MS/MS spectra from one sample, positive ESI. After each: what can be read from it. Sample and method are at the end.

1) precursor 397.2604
107.069:100[C4H11O3+] 125.082:5 130.088:11 169.868:2 187.030:13 225.069:4 235.078:4 241.111:7[C9H21O5S+ loss of C10H20O] 253.143:5 257.121:5 258.887:3 293.205:7 296.293:6 311.295:3 312.250:5 313.204:3 314.131:3 317.306:34[C19H41O3+ loss of SO3] 335.264:4 352.192:4 362.304:5 379.199:4 395.240:6 395.317:3 395.363:17
What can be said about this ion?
Ion formula probably C19H41O6S+. A better scan would help confirm this. It comes off at 428 s.
Structure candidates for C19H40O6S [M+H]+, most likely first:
  CCCCCCCCCCCC(CCS(=O)(=O)O)COCCOCCO: 0.11
  something else: 0.89

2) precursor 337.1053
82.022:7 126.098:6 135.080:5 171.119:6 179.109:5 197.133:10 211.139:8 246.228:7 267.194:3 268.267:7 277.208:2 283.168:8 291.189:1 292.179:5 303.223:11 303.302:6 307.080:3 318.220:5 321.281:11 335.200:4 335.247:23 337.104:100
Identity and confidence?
Ion formula probably C18H18NaO5+. Another ion of the same compound would help confirm this. It comes off at 431 s.

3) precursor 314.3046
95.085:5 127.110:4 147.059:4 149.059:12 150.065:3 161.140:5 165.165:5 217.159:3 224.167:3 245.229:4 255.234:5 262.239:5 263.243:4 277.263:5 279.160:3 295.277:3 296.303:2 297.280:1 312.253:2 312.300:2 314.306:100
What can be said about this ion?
Ion formula probably C19H40NO2+. It comes off at 428 s.

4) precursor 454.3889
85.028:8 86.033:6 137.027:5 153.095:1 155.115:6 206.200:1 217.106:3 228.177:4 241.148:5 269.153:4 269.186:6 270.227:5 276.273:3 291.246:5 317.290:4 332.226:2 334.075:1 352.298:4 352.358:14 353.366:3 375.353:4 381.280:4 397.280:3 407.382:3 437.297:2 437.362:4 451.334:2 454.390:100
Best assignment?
Ion formula probably C27H52NO4+. A better scan would help confirm this. It comes off at 427 s.

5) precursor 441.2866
89.062:5 133.086:9[C6H13O3+] 151.096:29[C6H15O4+] 152.100:2 231.053:3 299.298:2 361.333:100[C21H45O4+ loss of SO3] 362.334:29 363.343:2 439.316:2
Best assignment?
[M+H]+ of C21H44O7S; a weak lead is 2-[2-(2-pentadecoxyethoxy)ethoxy]ethyl hydrogen sulfate, CCCCCCCCCCCCCCCOCCOCCOCCOS(=O)(=O)O or something close to it. A better scan would help confirm this. It comes off at 432 s.
Structure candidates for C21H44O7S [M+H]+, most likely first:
  2-[2-(2-pentadecoxyethoxy)ethoxy]ethyl hydrogen sulfate, CCCCCCCCCCCCCCCOCCOCCOCCOS(=O)(=O)O: 0.65
  something else: 0.35

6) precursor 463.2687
383.315:100[C21H44NaO4+ loss of SO3] 384.317:19 385.321:3 463.271:19[precursor]
Annotation?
Likely 2-[2-(2-pentadecoxyethoxy)ethoxy]ethyl hydrogen sulfate, CCCCCCCCCCCCCCCOCCOCCOCCOS(=O)(=O)O or a close isomer (C21H44O7S, [M+Na]+). Class: Organic sulfuric acids and derivatives. It comes off at 432 s.
Structure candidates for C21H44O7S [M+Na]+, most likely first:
  2-[2-(2-pentadecoxyethoxy)ethoxy]ethyl hydrogen sulfate, CCCCCCCCCCCCCCCOCCOCCOCCOS(=O)(=O)O: 0.71
  something else: 0.29

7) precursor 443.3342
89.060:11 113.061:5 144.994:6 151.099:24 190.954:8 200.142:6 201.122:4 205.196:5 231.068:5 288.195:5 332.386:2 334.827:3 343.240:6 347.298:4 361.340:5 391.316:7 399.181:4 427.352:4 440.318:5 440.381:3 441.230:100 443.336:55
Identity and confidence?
Ion formula probably C23H48NaO6+. Another ion of the same compound would help confirm this. Much of the strong signal is not assigned to this ion. It comes off at 427 s.

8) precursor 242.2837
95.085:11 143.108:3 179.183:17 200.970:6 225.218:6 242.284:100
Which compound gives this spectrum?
Ion formula C16H36N+; adduct and structure open. It comes off at 428 s.

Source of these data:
Source: Homo sapiens
Acquired on: maXis
Preparation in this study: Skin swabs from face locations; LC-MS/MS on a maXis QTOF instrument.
Sample: treatment: Colgate facial cleanser; material: facial skin swab; time: day 14, 24 hours after use
Dataset: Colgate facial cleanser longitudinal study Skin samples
